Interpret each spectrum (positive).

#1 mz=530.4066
strong (>30%): 291.229 [C19H31O2+] 311.185 513.376 [C29H53O7+ (loss of NH3)]
medium (5-30%): 305.248 331.263 355.213 514.378 292.235 293.176 530.400 [C29H56NO7+ precursor] 349.269 287.234 [C20H31O+] 312.194 455.340 [C26H47O6+ (loss of C3H9NO)] 373.223 [C19H33O7+] 437.325 [C26H45O5+ (loss of C3H11NO2)] 271.153 [C14H23O5+] 121.061 119.077 303.260 261.222 [C18H29O+] 329.195 [C17H29O6+] 335.250 495.356 133.085 107.072 105.065 306.247 315.183 [C16H27O6+] 337.200 269.171
weak (<5%): 118.071 332.269 91.047 456.338 515.387
Assignment: Tentative composition C29H56NO7+. (p = 0.78). Observed at 1669 s.

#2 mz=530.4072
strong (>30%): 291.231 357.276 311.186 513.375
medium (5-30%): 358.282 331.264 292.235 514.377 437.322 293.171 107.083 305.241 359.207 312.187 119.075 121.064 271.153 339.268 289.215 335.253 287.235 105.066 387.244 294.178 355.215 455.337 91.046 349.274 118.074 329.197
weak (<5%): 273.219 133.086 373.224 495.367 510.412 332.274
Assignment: Tentative composition C29H56NO7+. Observed at 1663 s.

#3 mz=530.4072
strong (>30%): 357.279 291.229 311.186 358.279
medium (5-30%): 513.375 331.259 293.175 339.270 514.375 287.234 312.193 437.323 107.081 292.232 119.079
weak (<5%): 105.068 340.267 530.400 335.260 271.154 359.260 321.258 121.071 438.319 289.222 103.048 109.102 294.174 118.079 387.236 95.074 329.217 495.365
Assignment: Tentative composition C29H56NO7+. A better scan would help confirm this. Some main peaks are unassigned, so the spectrum may be mixed. Observed at 1661 s.

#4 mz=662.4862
strong (>30%): 662.479 [C35H68NO10+ precursor] 645.453 [C35H65O10+ (loss of NH3)]
medium (5-30%): 569.401 [C32H57O8+ (loss of C3H11NO2)] 291.230 [C19H31O2+] 646.458 335.255 [C21H35O3+] 443.263 121.062 570.404 529.372 [C29H53O8+] 511.360
weak (<5%): 317.246 [C21H33O2+] 133.084 627.444 [C35H63O9+ (loss of H2O + NH3)] 299.184 [C16H27O5+] 277.213 292.232 403.232 [C20H35O8+] 647.456 131.071 [C6H11O3+] 119.075 523.466 530.375 336.256 105.065 147.082 [C10H11O+] 273.217 399.232 333.242 [C21H33O3+] 444.270 512.361 107.073 660.467 279.161 [C16H23O4+] 357.230 [C19H33O6+] 305.244 [C20H33O2+]
Assignment: Tentative composition C35H68NO10+. (p = 0.82). Observed at 1657 s.

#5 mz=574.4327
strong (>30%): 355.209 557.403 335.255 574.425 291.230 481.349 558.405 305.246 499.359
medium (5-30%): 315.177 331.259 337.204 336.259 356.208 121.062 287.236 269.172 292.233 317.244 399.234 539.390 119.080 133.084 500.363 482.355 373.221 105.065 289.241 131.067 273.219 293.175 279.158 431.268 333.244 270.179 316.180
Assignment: Neutral losses: NH3 to 557.403, H2O + NH3 to 539.390. No confident formula. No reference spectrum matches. Observed at 1661 s.

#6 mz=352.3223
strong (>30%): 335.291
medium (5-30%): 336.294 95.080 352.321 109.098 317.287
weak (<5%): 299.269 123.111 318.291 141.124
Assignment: Ranked ion formulas (unconfirmed): C22H42NO2+, score 0.83. Top candidate: [M+H]+ of C22H41NO2. If C22H42NO2+: fragments: 335.291 C22H39O2+, 317.287 C22H37O+. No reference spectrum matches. Observed at 1670 s.

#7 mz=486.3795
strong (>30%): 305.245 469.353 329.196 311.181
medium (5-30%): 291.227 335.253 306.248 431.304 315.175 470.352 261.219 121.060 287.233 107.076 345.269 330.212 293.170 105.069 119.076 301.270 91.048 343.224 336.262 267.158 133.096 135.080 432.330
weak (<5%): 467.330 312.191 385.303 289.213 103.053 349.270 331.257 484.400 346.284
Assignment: Neutral losses: NH3 to 469.353. Fragments with one fitting formula: 133.096 C5H13N2O2+. Ranked ion formulas (unconfirmed): C23H48N7O4+, score 0.14. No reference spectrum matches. Observed at 1672 s.

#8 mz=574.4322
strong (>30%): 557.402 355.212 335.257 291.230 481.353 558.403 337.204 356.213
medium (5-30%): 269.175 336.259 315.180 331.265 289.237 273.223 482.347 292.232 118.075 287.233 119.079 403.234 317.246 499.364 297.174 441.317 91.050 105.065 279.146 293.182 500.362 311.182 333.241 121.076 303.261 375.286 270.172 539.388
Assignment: Tentative composition C31H60NO8+. Observed at 1652 s.

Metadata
Listed for the study as a whole: Salinispora, Pseudomonas stutzeri, Pseudomonas plecoglossicida, Bacillus velezensis
Mass spectrometer: micrOTOF-Q II
Preparation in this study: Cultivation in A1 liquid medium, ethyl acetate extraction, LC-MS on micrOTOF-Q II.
Medium: A1 liquid medium
Extract: ethyl acetate
Material: culture extract
Study: Dataset Creation from GNPS Molcular Networking - LOTE03
Keywords: Marine, Bacteria
